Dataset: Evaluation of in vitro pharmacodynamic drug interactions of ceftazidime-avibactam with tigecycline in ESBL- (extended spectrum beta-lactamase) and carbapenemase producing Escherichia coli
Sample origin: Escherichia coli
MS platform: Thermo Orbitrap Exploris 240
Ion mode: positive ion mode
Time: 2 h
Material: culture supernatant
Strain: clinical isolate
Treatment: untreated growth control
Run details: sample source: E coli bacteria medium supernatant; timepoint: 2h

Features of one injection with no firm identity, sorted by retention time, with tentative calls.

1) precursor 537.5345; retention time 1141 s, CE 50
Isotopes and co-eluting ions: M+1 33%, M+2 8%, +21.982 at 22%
vs (>50%)	282.2788 [C18H36NO+]
m (5-20%)	113.8624 121.0715 281.2963 282.3177 429.2466 524.2186 533.8645
Annotation: [M+H]+ of C34H68N2O2; a weak lead is N-[2-(hexadecanoylamino)ethyl]hexadecanamide, CCCCCCCCCCCCCCCC(=O)NCCNC(=O)CCCCCCCCCCCCCCC or something close to it. Class: Fatty Acyls. This scan alone may not settle the call. Confidence 0.53.
Candidates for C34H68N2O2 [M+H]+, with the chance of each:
N-[2-(hexadecanoylamino)ethyl]hexadecanamide, CCCCCCCCCCCCCCCC(=O)NCCNC(=O)CCCCCCCCCCCCCCC, p=0.53
none of these, p=0.47

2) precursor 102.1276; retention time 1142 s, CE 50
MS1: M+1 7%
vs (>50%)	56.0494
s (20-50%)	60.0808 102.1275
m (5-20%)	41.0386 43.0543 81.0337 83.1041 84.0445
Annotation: Ion formula C6H16N+; adduct and structure open.

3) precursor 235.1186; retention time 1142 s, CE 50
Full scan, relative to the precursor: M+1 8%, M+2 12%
vs (>50%)	110.0712 [C5H8N3+ histidine immonium] 235.1184 [C11H15N4O2+ (precursor)]
s (20-50%)	70.0651 [C4H8N+ pyrrolinium (proline/pyrrolidine immonium)] 82.0524 162.1024 [C9H12N3+ (loss of C2H3NO2)]
Annotation: Likely Cyclo(his-pro), O=C1C(Cc2cnc[nH]2)N=C(O)C2CCCN12 (C11H14N4O2, [M+H]+). Class: Carboxylic acids and derivatives. Confidence 0.86.
Candidates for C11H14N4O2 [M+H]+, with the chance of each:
Cyclo(his-pro), O=C1C(Cc2cnc[nH]2)N=C(O)C2CCCN12, p=0.86
none of these, p=0.14

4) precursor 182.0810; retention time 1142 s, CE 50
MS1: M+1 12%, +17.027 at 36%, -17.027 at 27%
vs (>50%)	91.0545 [C7H7+ (loss of C2H5NO3)] 119.0492 [C8H7O+ (loss of CH5NO2)] 123.0439 [C7H7O2+ (loss of C2H5NO)] 136.0757 [C8H10NO+ (loss of CH2O2)]
Annotation: [M+H]+ of C9H11NO3; a weak lead is Tyrosine, NC(Cc1ccc(O)cc1)C(=O)O or something close to it. Confidence 0.53.
Candidates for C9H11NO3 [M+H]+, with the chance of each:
Tyrosine, NC(Cc1ccc(O)cc1)C(=O)O, p=0.43
o-Tyrosine, NC(Cc1ccccc1O)C(=O)O, p=0.05
3-Hydroxyphenylalanine, NC(Cc1cccc(O)c1)C(=O)O, p=0.05
none of these, p=0.47

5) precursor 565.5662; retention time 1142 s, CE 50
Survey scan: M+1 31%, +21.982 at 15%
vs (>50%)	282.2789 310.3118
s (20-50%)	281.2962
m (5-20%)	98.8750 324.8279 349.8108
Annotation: Ion formula C36H73N2O2+; adduct and structure open. This scan alone may not settle the call.

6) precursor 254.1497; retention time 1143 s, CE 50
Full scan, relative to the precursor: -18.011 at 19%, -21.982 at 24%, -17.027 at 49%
vs (>50%)	70.0650 [C4H8N+ (loss of C8H12N2O3)] 125.0709 [C6H9N2O+ (loss of C6H11NO2)] 195.1122 [C10H15N2O2+ (loss of C2H5NO)] 209.1278 [C11H17N2O2+ (loss of CH3NO)]
s (20-50%)	185.9279
Annotation: Tentative composition C12H20N3O3+. Confidence 0.70.

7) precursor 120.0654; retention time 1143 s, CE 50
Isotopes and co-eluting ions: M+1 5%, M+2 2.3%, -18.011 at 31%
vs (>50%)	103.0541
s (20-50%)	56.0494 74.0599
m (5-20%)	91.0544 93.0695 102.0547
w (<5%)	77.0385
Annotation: Ion formula C4H10NO3+; adduct and structure open.

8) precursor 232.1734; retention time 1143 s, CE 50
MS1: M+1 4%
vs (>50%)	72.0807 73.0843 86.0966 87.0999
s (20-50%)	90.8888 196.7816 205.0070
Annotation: Ion formula C11H23N2O3+; adduct and structure open. The selected precursor is its M+1 isotope peak.

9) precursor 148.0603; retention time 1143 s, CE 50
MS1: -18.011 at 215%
vs (>50%)	84.0443 [C4H6NO+ (loss of CH2O2 + H2O)]
s (20-50%)	56.0494 [C3H6N+ (loss of C2H4O4)] 85.0840
m (5-20%)	78.9497 92.9409
Annotation: [M+H]+ of C5H9NO4; a weak lead is glutamic acid, NC(CCC(=O)O)C(=O)O or something close to it. Class: Carboxylic acids and derivatives. Confidence 0.53.
Candidates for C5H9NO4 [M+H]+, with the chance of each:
glutamic acid, NC(CCC(=O)O)C(=O)O, p=0.48
4-Hydroxyglutamate semialdehyde, NC(CC(O)C=O)C(=O)O, p=0.06
none of these, p=0.46

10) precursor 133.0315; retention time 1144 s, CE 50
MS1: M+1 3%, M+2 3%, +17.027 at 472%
vs (>50%)	61.0105 [C2H5S+ (loss of C3H4O2)] 87.0262 [C4H7S+ (loss of CH2O2)]
s (20-50%)	44.9793 [CHS+ (loss of C4H8O2)] 87.0994 133.0319 [C5H9O2S+ (precursor)]
m (5-20%)	53.0387 [C4H5+ (loss of CH4O2S)] 55.9497 57.0335 [C3H5O+ (loss of C2H4OS)] 58.9950 [C2H3S+ (loss of C3H6O2)] 85.0285 [C4H5O2+ (loss of CH4S)] 105.0004 [C3H5O2S+ (loss of C2H4)]
Annotation: Ion C5H9O2S+, likely [M+H]+ of C5H8O2S; structure open. Confidence 0.73.
Candidates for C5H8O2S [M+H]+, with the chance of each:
3-methylsulfanyloxolan-2-one, CSC1CCOC1=O, p=0.19
none of these, p=0.81

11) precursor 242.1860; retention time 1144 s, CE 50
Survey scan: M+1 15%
vs (>50%)	84.0809 [C5H10N+ (loss of C7H14N2O2)] 141.1026 [C7H13N2O+ (loss of C5H11NO)] 225.1594 [C12H21N2O2+ (loss of NH3)]
s (20-50%)	85.0392 [C3H5N2O+ (loss of C9H19NO)] 86.0967 [C5H12N+ (loss of C7H12N2O2)] 113.1077 [C6H13N2+ (loss of C6H11NO2)] 197.1649 [C11H21N2O+ (loss of CH3NO)]
m (5-20%)	112.0760 [C6H10NO+ (loss of C6H14N2O)] 178.1108 [C10H14N2O+•] 225.1233
Annotation: Ion C12H24N3O2+, likely [M+H]+ of C12H23N3O2; structure open. Confidence 0.74.
Candidates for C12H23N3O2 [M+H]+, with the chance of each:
3-(4-aminobutyl)-6-(2-methylpropyl)piperazine-2,5-dione, CC(C)CC1NC(=O)C(CCCCN)NC1=O, p=0.34
3-(4-aminobutyl)-6-[(2S)-butan-2-yl]piperazine-2,5-dione, CCC(C)C1NC(=O)C(CCCCN)NC1=O (in silico), p=0.12
none of these, p=0.54

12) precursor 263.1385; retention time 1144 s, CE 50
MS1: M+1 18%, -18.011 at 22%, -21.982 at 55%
vs (>50%)	70.0650 [C4H8N+ (loss of C10H11NO3)]
w (<5%)	86.0963 [C5H12N+ (loss of C9H7NO3)] 112.8566 130.1751 211.0126 243.8277
Annotation: Ion C14H19N2O3+, likely [M+H]+ of C14H18N2O3; structure open. This scan alone may not settle the call. Confidence 0.91.
Candidates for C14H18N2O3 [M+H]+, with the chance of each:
Prolylyphenylalanine, O=C(O)C(Cc1ccccc1)NC(=O)C1CCCN1, p=0.29
none of these, p=0.71

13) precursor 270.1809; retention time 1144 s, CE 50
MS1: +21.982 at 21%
vs (>50%)	84.0808 [C5H10N+ (loss of C8H14N2O3)] 86.0968 [C5H12N+ (loss of C8H12N2O3)] 112.0759 [C6H10NO+ (loss of C7H14N2O2)] 211.1440 [C11H19N2O2+ (loss of C2H5NO)] 225.1600 [C12H21N2O2+ (loss of CH3NO)]
s (20-50%)	62.9454 76.9524 146.9053
Annotation: Tentative composition C13H24N3O3+. Confidence 0.58.

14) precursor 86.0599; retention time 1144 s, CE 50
vs (>50%)	44.0494 [C2H6N+ (loss of C2H2O)]
s (20-50%)	41.0385 [C3H5+ (loss of CH3NO)] 43.0541 [C3H7+ (loss of HNCO)] 69.0698
m (5-20%)	57.0571 69.0332 [C4H5O+ (loss of NH3)] 86.0600 [C4H8NO+ (precursor)]
w (<5%)	42.0338 [C2H4N+ (loss of C2H4O)]
Annotation: Ion C4H8NO+, likely [M+H]+ of C4H7NO; structure open. Confidence 0.90. The spectrum may be mixed.
Candidates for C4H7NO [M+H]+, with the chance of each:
pyrrolidin-3-one, O=C1CCNC1, p=0.10
2-methylazetidin-3-one, CC1NCC1=O, p=0.03
none of these, p=0.87

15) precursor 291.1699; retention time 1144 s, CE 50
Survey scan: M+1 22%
vs (>50%)	98.0963 [C6H12N+ (loss of C10H11NO3)]
m (5-20%)	61.0490 98.0601 [C5H8NO+ (loss of C11H15NO2)] 130.8692 233.0249
Annotation: Ion C16H23N2O3+, likely [M+H]+ of C16H22N2O3; structure open. Confidence 0.83.
Candidates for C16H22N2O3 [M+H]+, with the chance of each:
ethyl piperidinoacetylaminobenzoate, CCOC(=O)c1ccc(NC(=O)CN2CCCCC2)cc1, p=0.43
none of these, p=0.57

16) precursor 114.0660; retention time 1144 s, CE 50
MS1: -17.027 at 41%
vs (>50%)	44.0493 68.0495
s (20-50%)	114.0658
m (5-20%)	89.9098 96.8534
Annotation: Ion C4H8N3O+, likely [M+H]+ of C4H7N3O; structure open.

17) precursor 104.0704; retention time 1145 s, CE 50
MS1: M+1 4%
vs (>50%)	56.0494 [C3H6N+ (loss of CH4O2)] 61.0106
m (5-20%)	58.0651 [C3H8N+ (loss of CH2O2)] 87.0440 [C4H7O2+ (loss of NH3)] 104.0707 [C4H10NO2+ (precursor)]
w (<5%)	57.0336 [C3H5O+ (loss of CH5NO)]
Annotation: Ion C4H10NO2+, likely [M+H]+ of C4H9NO2; structure open. Confidence 0.86.
Candidates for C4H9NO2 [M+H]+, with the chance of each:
(3-aminooxetan-3-yl)methanol, NC1(CO)COC1, p=0.11
none of these, p=0.89

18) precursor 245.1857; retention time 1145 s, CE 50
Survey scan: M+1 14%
vs (>50%)	86.0964 [C5H12N+ (loss of C7H13NO3)]
m (5-20%)	69.0696 [C5H9+ (loss of C7H16N2O3)] 70.0651 [C4H8N+ (loss of C8H17NO3)] 98.0605 [C5H8NO+ (loss of C7H17NO2)] 120.0813 [C8H10N+ (loss of C4H15NO3)] 181.0963
w (<5%)	121.0042 125.0715 [C6H9N2O+ (loss of C6H16O2)] 134.0102
Annotation: [M+H]+ of C12H24N2O3; a weak lead is H-Leu-Ile-OH, CCC(C)C(NC(=O)C(N)CC(C)C)C(=O)O or something close to it. Class: Carboxylic acids and derivatives. Confidence 0.57.

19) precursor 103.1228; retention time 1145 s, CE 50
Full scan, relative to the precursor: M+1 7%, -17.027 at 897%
vs (>50%)	86.0962 [C5H12N+ (loss of NH3)]
m (5-20%)	69.0700 94.9550
Annotation: Ion C5H15N2+, likely [M+H]+ of C5H14N2; structure open. Class: Organonitrogen compounds. Confidence 0.79.
Candidates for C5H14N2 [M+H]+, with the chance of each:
Cadaverine, NCCCCCN, p=0.08
Dimethylaminopropylamine, CN(C)CCCN, p=0.08
N-Isopropylethylenediamine, CC(C)NCCN, p=0.06
N'-methyl-N'-propan-2-ylmethanediamine, CC(C)N(C)CN, p=0.05
2-methylbutane-1,1-diamine, CCC(C)C(N)N, p=0.04
none of these, p=0.69

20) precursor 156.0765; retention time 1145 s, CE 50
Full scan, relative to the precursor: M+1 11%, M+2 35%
vs (>50%)	110.0709 [C5H8N3+ (loss of CH2O2)]
m (5-20%)	72.9000 83.0602 [C4H7N2+ (loss of C2H3NO2)] 93.0451 [C5H5N2+ (loss of CH5NO2)] 143.8194
Annotation: Ion C6H10N3O2+, likely [M+H]+ of C6H9N3O2; structure open. Confidence 0.83.
Candidates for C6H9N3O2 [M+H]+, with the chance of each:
histidine, NC(Cc1c[nH]cn1)C(=O)O, p=0.40
none of these, p=0.60

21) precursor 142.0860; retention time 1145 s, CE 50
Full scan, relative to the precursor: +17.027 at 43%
vs (>50%)	70.0650 [C4H8N+ (loss of C3H4O2)] 142.0860 [C7H12NO2+ (precursor)]
s (20-50%)	96.0810 [C6H10N+ (loss of CH2O2)]
m (5-20%)	43.9268 47.9099
Annotation: Ion C7H12NO2+, likely [M+H]+ of C7H11NO2; structure open. Confidence 0.79.

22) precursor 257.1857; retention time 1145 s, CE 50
vs (>50%)	98.0601 [C5H8NO+ (loss of C8H17NO2)] 98.0963 [C6H12N+ (loss of C7H13NO3)]
s (20-50%)	70.0651 [C4H8N+ (loss of C9H17NO3)] 126.0555 [C6H8NO2+ (loss of C7H17NO)]
Annotation: Tentative composition C13H25N2O3+. Confidence 0.83. The spectrum may be mixed.
